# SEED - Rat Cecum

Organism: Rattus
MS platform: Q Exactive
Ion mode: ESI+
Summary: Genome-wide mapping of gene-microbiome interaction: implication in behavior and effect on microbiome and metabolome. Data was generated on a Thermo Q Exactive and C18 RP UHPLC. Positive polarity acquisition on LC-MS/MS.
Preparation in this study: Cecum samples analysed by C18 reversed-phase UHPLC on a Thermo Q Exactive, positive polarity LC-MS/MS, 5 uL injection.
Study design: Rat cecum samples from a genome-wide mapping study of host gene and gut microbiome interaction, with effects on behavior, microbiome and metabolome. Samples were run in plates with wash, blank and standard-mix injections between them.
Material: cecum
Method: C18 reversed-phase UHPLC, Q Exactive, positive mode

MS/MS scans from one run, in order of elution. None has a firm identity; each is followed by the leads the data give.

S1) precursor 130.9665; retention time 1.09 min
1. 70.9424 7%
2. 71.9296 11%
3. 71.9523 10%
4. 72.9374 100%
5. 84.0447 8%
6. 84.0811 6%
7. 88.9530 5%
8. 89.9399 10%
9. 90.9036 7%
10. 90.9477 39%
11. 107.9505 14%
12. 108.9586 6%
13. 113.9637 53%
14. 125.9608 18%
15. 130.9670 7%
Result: Likely inorganic or metal-containing ion. Estimated probability 0.80.

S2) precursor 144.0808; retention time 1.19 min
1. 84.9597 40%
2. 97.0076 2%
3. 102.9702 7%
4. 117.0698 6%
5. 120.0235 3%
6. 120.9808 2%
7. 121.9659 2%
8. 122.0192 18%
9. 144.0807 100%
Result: Likely inorganic or metal-containing ion. A better scan would help confirm this. Estimated probability 0.78.

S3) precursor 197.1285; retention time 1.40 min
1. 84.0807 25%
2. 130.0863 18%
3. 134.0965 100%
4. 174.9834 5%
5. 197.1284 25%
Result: Likely alpha-Amino-1H-pyrrole-1-hexanoic acid, NC(CCCCn1cccc1)C(=O)O (C10H16N2O2, [M+H]+). Likely class: Carboxylic acids and derivatives. Estimated probability 0.72.
Assigned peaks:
- 84.0807: C5H10N+
- 130.0863: C6H12NO2+ from *CCCCC(N)C(=O)O
- 134.0965: C9H12N+ loss of CH5NO2
- 197.1284: C10H17N2O2+ precursor
Possible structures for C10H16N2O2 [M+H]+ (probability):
- alpha-Amino-1H-pyrrole-1-hexanoic acid, NC(CCCCn1cccc1)C(=O)O: 72%
- not listed: 28%

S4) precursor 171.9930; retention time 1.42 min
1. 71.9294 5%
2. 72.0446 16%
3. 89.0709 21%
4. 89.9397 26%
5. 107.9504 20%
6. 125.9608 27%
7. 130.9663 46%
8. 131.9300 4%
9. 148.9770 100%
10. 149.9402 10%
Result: Likely inorganic or metal-containing ion. Estimated probability 0.80.

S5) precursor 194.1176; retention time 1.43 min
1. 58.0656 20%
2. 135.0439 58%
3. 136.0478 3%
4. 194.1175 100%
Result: Tentatively (4-carboxyphenyl)methyl-trimethylazanium, C[N+](C)(C)Cc1ccc(C(=O)O)cc1 (C11H16NO2, [M]+). Estimated probability 0.58.
Assigned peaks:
- 58.0656: C3H8N+
- 135.0439: C8H7O2+ loss of C3H9N
- 194.1175: C11H16NO2+ precursor
Possible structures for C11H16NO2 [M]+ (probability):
- (4-carboxyphenyl)methyl-trimethylazanium, C[N+](C)(C)Cc1ccc(C(=O)O)cc1: 58%
- (3-carboxyphenyl)methyl-trimethylazanium, C[N+](C)(C)Cc1cccc(C(=O)O)c1: 6%
- not listed: 36%

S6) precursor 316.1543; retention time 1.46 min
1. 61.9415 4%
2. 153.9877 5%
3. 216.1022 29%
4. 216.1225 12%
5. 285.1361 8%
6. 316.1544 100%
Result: Ion C18H22NO4+, likely [M+H]+ of C18H21NO4; structure open. Estimated probability 0.85.
Assigned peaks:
- 216.1022: C13H14NO2+
- 216.1225: C10H18NO4+
- 285.1361: C17H19NO3+•
- 316.1544: C18H22NO4+ precursor

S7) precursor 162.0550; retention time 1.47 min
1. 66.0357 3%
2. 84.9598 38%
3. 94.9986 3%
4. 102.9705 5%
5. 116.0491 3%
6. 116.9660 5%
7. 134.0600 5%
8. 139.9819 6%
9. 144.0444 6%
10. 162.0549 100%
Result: Ion formula probably C9H8NO2+.

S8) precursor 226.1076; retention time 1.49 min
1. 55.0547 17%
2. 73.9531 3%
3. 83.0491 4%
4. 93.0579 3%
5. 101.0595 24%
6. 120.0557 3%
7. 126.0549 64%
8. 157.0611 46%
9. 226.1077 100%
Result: Ion formula probably C11H16NO4+. Estimated probability 0.63.
Assigned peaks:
- 55.0547: C4H7+
- 83.0491: C5H7O+
- 101.0595: C5H9O2+
- 126.0549: C6H8NO2+
- 226.1077: C11H16NO4+ precursor
Possible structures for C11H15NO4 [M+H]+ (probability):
- 5-(3-hydroxy-2-methyl-4-oxo-1-pyridinyl)pentanoic acid, Cc1c(O)c(=O)ccn1CCCCC(=O)O: 35%
- not listed: 65%

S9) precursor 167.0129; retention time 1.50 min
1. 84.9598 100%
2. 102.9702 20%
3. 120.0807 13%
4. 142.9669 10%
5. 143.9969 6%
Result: Probably not a sample metabolite as such: calcium adduct ion, CaC5H7N2O2+. Estimated probability 0.86.

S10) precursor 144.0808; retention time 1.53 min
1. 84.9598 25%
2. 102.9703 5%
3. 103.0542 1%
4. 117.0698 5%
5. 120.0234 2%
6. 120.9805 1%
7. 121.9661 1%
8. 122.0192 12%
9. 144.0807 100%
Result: Likely inorganic or metal-containing ion. A better scan would help confirm this. Estimated probability 0.77.

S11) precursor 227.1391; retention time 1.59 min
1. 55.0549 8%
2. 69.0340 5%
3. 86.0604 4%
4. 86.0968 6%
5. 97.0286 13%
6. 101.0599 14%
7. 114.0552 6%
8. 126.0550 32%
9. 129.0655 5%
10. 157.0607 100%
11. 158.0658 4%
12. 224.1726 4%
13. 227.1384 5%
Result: Tentatively pentobarbital, CCCC(C)C1(CC)C(=O)NC(=O)NC1=O (C11H18N2O3, [M+H]+). Estimated probability 0.62.
Assigned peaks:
- 55.0549: C4H7+
- 69.0340: C4H5O+
- 86.0604: C4H8NO+
- 86.0968: C5H12N+
- 97.0286: C5H5O2+
- 101.0599: C5H9O2+
- 114.0552: C5H8NO2+
- 126.0550: C6H8NO2+
- 129.0655: C5H9N2O2+ loss of C6H10O
- 157.0607: C6H9N2O3+ loss of C5H10
- 227.1384: C11H19N2O3+ precursor
Possible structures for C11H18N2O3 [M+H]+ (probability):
- pentobarbital, CCCC(C)C1(CC)C(=O)NC(=O)NC1=O: 62%
- Amobarbital, CCC1(CCC(C)C)C(=O)N=C(O)NC1=O: 14%
- 5-ethyl-5-pentan-3-yl-1,3-diazinane-2,4,6-trione, CCC(CC)C1(CC)C(=O)NC(=O)NC1=O: 8%
- not listed: 16%

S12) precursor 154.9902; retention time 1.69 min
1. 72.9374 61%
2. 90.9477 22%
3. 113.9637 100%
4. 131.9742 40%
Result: Likely inorganic or metal-containing ion. Estimated probability 0.80.

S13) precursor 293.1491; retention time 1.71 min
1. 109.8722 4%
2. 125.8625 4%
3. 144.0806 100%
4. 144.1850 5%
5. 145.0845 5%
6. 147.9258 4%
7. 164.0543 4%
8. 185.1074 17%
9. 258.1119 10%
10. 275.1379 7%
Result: Ion C15H21N2O4+, likely [M+H]+ of C15H20N2O4; structure open. Estimated probability 0.79.
Assigned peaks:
- 144.0806: C10H10N+
- 185.1074: C12H13N2+
- 258.1119: C15H16NO3+ loss of H2O + NH3
Possible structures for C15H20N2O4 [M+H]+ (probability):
- 2-[2-(1H-indol-3-yl)ethylamino]oxane-3,4,5-triol, OC1COC(NCCc2c[nH]c3ccccc23)C(O)C1O: 8%
- OCC(O)C(O)C(O)C1NCCc2c1[nH]c1ccccc21 (in silico): 8%
- not listed: 84%

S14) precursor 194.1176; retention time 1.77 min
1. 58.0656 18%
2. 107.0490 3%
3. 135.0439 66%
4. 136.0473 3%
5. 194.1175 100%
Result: Tentatively (4-carboxyphenyl)methyl-trimethylazanium, C[N+](C)(C)Cc1ccc(C(=O)O)cc1 (C11H16NO2, [M]+). Estimated probability 0.58.
Assigned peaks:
- 58.0656: C3H8N+
- 107.0490: C7H7O+ loss of C4H9NO
- 135.0439: C8H7O2+ loss of C3H9N
- 194.1175: C11H16NO2+ precursor
Possible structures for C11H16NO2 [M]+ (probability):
- (4-carboxyphenyl)methyl-trimethylazanium, C[N+](C)(C)Cc1ccc(C(=O)O)cc1: 58%
- (3-carboxyphenyl)methyl-trimethylazanium, C[N+](C)(C)Cc1cccc(C(=O)O)c1: 6%
- not listed: 36%

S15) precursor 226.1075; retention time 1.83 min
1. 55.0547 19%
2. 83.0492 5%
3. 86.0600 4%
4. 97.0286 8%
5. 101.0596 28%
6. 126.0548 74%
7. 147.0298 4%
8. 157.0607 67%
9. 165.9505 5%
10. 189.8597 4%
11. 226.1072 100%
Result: Ion formula probably C11H16NO4+. Estimated probability 0.63.
Assigned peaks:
- 55.0547: C4H7+
- 83.0492: C5H7O+
- 86.0600: C4H8NO+
- 97.0286: C5H5O2+
- 101.0596: C5H9O2+
- 126.0548: C6H8NO2+
- 226.1072: C11H16NO4+ precursor
Possible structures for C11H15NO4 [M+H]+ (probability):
- 5-(3-hydroxy-2-methyl-4-oxo-1-pyridinyl)pentanoic acid, Cc1c(O)c(=O)ccn1CCCCC(=O)O: 35%
- not listed: 65%

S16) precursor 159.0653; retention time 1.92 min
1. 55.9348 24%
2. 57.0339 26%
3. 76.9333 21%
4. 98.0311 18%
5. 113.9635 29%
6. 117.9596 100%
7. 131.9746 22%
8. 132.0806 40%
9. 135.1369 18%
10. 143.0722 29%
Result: Ion formula probably C7H11O4+. A better scan would help confirm this.
